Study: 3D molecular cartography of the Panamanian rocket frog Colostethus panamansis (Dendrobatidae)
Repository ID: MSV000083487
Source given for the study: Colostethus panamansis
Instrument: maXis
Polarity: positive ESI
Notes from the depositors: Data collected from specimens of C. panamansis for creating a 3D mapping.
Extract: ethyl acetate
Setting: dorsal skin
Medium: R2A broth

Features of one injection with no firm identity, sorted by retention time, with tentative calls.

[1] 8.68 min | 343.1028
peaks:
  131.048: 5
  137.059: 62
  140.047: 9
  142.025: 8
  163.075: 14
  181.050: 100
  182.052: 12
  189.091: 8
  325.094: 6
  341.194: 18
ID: Tentatively COc1cc(C(=O)OCC2OC(O)C(O)C(O)C2O)cc(OC)c1O or a related isomer (C15H20O10, [M+H-H2O]+). Confidence 0.51.
Possible structures for C15H20O10 [M+H-H2O]+ (probability): COc1cc(C(=O)OCC2OC(O)C(O)C(O)C2O)cc(OC)c1O 0.31; Benzoic acid + 1O, 2MeO, O-Hex, COc1cc(C(=O)OC2OC(CO)C(O)C(O)C2O)cc(OC)c1O 0.09; Glucosyringic acid, COc1cc(C(=O)O)cc(OC)c1OC1OC(CO)C(O)C(O)C1O 0.07; COc1cc(C(=O)OC2C(O)OC(CO)C(O)C2O)cc(OC)c1O 0.03; not listed 0.50
Peak assignments: m/z 131.048 C9H7O+; m/z 137.059 C8H9O2+; m/z 163.075 C10H11O2+; m/z 181.050 C9H9O4+; m/z 189.091 C12H13O2+; m/z 325.094 C15H17O8+ (H2O lost)

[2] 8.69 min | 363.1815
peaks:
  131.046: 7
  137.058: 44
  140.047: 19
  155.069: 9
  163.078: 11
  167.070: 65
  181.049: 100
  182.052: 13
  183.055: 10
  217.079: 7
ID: Tentative composition C20H27O6+. Confidence 0.87.
Possible structures for C20H26O6 [M+H]+ (probability): Secoisolariciresinol, COc1cc(CC(CO)C(CO)Cc2ccc(O)c(OC)c2)ccc1O 0.25; Tetrahydrodehydrodiconiferyl alcohol, COc1cc(CC(CO)c2cc(CCCO)cc(OC)c2O)ccc1O 0.04; not listed 0.71
Peak assignments: m/z 137.058 C8H9O2+; m/z 155.069 C8H11O3+; m/z 167.070 C9H11O3+; m/z 181.049 C9H9O4+

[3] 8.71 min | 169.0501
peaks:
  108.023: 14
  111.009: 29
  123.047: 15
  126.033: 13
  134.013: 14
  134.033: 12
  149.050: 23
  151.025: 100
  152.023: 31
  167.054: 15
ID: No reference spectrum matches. No formula scored well. Mass differences fit NH3 to 152.023, H2O + NH3 to 134.013.

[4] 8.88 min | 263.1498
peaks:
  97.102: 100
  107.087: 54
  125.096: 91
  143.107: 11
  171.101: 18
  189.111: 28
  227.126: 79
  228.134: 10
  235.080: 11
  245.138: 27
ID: Probably MG 9:1;O2, C12H22O6, as [M+H]+. Confidence 0.73.
Peak assignments: m/z 97.102 C7H13+; m/z 107.087 C8H11+; m/z 125.096 C8H13O+; m/z 143.107 C8H15O2+; m/z 171.101 C9H15O3+ (C3H8O3 lost); m/z 189.111 C9H17O4+ (C3H6O2 lost); m/z 227.126 C12H19O4+ (2 H2O lost); m/z 245.138 C12H21O5+ (H2O lost)

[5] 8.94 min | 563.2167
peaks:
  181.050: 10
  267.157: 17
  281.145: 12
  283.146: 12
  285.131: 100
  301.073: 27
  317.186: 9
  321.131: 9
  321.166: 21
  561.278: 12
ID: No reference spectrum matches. Formula candidates: C26H35N4O8S+ (88% of fragment height).

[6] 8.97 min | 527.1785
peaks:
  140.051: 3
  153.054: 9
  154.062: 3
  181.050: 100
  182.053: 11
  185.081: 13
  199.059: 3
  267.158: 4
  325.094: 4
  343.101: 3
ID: Tentatively COc1cc(C(=O)OCC2OC(Oc3cc(OC)c(OC)c(OC)c3)C(O)C(O)C2O)cc(OC)c1O or a related isomer (C24H30O13, [M+H]+). Likely class: Tannins. Confidence 0.53.
Possible structures for C24H30O13 [M+H]+ (probability): COc1cc(C(=O)OCC2OC(Oc3cc(OC)c(OC)c(OC)c3)C(O)C(O)C2O)cc(OC)c1O 0.12; COc1cc(OC)c(OC2OC(COC(=O)c3cc(OC)c(O)c(OC)c3)C(O)C(O)C2O)c(OC)c1 (in silico) 0.04; not listed 0.84
Peak assignments: m/z 153.054 C8H9O3+; m/z 181.050 C9H9O4+; m/z 185.081 C9H13O4+; m/z 325.094 C15H17O8+

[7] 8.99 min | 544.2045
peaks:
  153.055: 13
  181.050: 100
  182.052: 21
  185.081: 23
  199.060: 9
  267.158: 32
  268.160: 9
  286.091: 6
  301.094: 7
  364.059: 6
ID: Tentative composition C24H34NO13+. Confidence 0.81.
Peak assignments: m/z 153.055 C8H9O3+; m/z 181.050 C9H9O4+; m/z 185.081 C9H13O4+; m/z 199.060 C9H11O5+; m/z 267.158 C15H23O4+; m/z 286.091 C12H16NO7+; m/z 301.094 C13H17O8+

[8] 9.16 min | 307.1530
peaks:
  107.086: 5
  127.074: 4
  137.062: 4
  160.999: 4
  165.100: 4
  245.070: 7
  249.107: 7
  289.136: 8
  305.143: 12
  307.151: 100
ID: Tentative composition C15H24NaO5+. Another ion of the same compound would help confirm this.

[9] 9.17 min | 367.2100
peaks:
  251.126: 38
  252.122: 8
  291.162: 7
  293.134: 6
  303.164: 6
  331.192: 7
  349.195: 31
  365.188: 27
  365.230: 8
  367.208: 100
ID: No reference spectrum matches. No formula scored well. Mass differences fit 2 H2O to 331.192.

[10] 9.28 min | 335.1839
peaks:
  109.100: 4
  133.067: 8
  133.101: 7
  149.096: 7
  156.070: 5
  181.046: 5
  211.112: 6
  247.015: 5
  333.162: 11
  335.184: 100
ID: Tentative composition C19H27O5+. This spectrum alone may not be enough to confirm it.

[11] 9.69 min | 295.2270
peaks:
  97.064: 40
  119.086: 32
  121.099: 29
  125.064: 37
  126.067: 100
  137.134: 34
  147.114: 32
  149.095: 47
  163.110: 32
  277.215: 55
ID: Composition C18H31O3+; not identified further.

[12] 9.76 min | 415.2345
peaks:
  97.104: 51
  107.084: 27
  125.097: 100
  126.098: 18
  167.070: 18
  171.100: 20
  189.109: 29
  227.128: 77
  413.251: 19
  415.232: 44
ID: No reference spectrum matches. No formula scored well.

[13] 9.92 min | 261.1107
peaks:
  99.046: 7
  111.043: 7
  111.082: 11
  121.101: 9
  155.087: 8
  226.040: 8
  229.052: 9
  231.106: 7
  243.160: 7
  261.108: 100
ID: Tentative composition C13H18NaO4+. Another ion of the same compound would help confirm this.

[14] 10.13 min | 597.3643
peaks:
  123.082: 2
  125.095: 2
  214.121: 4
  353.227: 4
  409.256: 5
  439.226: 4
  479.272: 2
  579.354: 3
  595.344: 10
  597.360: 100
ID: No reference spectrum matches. Formula candidates: C33H49N4O6+ (88% of fragment height). Mass differences fit H2O to 579.354.

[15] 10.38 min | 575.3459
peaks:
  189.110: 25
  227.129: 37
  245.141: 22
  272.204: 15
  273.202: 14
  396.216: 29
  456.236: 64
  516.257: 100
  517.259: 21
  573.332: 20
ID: Tentative composition C29H51O11+. This scan alone may not settle the call.

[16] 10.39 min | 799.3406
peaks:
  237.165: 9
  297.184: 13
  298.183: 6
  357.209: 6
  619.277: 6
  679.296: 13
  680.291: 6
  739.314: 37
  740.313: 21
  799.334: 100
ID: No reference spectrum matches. No formula scored well. Mass differences fit C2H4O2 to 739.314, C6H12O6 to 619.277.

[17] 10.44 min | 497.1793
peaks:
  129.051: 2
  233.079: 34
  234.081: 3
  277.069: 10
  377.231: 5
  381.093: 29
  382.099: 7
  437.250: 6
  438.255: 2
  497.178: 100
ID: Ion C25H30NaO9+, likely [M+Na]+ of C25H30O9; structure open. Likely class: Benzene and substituted derivatives. Confidence 0.88.
Peak assignments: m/z 129.051 C4H10NaO3+; m/z 381.093 C19H18NaO7+; m/z 497.178 C25H30NaO9+ (precursor)

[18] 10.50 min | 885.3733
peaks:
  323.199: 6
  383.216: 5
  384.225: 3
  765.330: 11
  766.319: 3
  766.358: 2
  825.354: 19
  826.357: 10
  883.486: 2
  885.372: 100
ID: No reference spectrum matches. No formula scored well. Mass differences fit C2H4O2 to 825.354.

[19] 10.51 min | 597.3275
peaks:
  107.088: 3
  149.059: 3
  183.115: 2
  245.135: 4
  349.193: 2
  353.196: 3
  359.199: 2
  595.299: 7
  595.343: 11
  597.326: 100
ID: Tentative composition C29H50NaO11+. This scan alone may not settle the call.

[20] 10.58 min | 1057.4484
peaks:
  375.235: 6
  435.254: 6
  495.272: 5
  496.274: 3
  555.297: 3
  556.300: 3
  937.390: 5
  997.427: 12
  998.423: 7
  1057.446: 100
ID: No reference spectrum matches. No formula scored well. Mass differences fit C2H4O2 to 997.427.

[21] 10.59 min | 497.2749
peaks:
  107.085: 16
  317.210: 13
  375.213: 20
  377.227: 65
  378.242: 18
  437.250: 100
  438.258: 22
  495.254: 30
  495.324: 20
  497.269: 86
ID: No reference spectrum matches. No formula scored well. Mass differences fit C2H4O2 to 437.250, C6H12O6 to 317.210.

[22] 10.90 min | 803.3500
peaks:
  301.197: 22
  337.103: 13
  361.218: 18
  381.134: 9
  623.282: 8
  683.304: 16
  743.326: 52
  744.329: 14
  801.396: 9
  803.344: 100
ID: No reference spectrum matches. No formula scored well. Mass differences fit C2H4O2 to 743.326, C6H12O6 to 623.282.

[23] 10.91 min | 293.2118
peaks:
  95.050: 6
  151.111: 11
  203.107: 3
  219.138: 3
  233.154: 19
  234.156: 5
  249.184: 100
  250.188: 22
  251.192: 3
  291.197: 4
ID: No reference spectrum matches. Formula candidates: C18H29O3+ (74% of fragment height).

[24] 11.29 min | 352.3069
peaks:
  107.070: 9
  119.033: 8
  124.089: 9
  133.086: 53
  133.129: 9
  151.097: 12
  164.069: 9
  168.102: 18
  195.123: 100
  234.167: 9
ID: Likely 2-[2-[2-(2-decoxyethoxy)ethoxy]ethoxy]ethanol, CCCCCCCCCCOCCOCCOCCOCCO or a close isomer (C18H38O5, [M+NH4]+). Confidence 0.71.
Possible structures for C18H38O5 [M+NH4]+ (probability): 2-[2-[2-(2-decoxyethoxy)ethoxy]ethoxy]ethanol, CCCCCCCCCCOCCOCCOCCOCCO 0.71; not listed 0.29
Peak assignments: m/z 107.070 C4H11O3+; m/z 119.033 C4H7O4+; m/z 151.097 C6H15O4+; m/z 195.123 C8H19O5+

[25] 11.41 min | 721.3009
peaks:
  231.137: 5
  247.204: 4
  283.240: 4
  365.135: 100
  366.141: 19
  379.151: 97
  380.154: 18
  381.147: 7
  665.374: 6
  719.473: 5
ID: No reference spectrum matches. Formula candidates: C43H45O10+ (86% of fragment height).

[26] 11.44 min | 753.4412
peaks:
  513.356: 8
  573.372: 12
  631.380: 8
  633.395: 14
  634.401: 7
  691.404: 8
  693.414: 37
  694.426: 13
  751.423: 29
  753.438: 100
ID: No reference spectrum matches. No formula scored well. Mass differences fit C2H4O2 to 693.414, C6H12O6 to 573.372.

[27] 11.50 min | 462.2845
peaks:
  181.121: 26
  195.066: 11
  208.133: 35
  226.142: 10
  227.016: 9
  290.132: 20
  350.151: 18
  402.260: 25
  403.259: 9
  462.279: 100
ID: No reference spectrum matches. No formula scored well. Mass differences fit C2H4O2 to 402.260.

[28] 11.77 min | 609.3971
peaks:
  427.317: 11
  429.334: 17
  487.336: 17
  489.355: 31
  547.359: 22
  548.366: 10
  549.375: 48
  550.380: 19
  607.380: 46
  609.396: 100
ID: Tentative composition C32H58NaO9+. Confidence 0.53.
Peak assignments: m/z 427.317 C26H44NaO3+; m/z 429.334 C26H46NaO3+; m/z 487.336 C28H48NaO5+; m/z 549.375 C30H54NaO7+ (C2H4O2 lost); m/z 609.396 C32H58NaO9+ (precursor)

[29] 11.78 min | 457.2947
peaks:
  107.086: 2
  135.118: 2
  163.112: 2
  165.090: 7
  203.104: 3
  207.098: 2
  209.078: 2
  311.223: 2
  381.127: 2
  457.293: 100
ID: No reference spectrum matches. No formula scored well. Low-mass fragments fit 135.118 C10H15+, 107.086 C8H11+.

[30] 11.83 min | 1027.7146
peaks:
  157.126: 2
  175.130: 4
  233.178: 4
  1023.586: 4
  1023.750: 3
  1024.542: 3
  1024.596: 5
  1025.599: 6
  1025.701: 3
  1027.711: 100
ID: Tentative composition C51H104NaO18+. Another ion of the same compound would help confirm this.

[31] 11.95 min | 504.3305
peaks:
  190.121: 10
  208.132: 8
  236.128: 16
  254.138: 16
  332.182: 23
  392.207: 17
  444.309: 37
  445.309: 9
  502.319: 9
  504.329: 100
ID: Tentative composition C27H47NNaO6+. Confidence 0.61.
Peak assignments: m/z 332.182 C17H27NNaO4+; m/z 392.207 C19H31NNaO6+; m/z 444.309 C25H43NNaO4+ (C2H4O2 lost); m/z 504.329 C27H47NNaO6+ (precursor)

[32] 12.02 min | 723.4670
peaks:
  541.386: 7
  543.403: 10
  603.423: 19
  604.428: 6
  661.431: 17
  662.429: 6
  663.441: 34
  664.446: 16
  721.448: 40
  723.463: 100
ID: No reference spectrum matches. No formula scored well. Mass differences fit C2H4O2 to 663.441, C6H12O6 to 543.403.

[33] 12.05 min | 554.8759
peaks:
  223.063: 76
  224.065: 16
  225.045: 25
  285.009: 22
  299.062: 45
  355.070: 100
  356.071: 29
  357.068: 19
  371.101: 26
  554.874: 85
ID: Reads as siloxane background ion. Confidence 0.95.

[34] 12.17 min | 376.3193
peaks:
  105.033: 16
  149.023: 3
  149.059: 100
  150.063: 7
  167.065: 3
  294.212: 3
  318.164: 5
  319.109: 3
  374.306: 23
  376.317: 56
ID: Tentative composition C24H42NO2+. Confidence 0.58.
Peak assignments: m/z 105.033 C7H5O+; m/z 149.059 C9H9O2+; m/z 376.317 C24H42NO2+ (precursor)
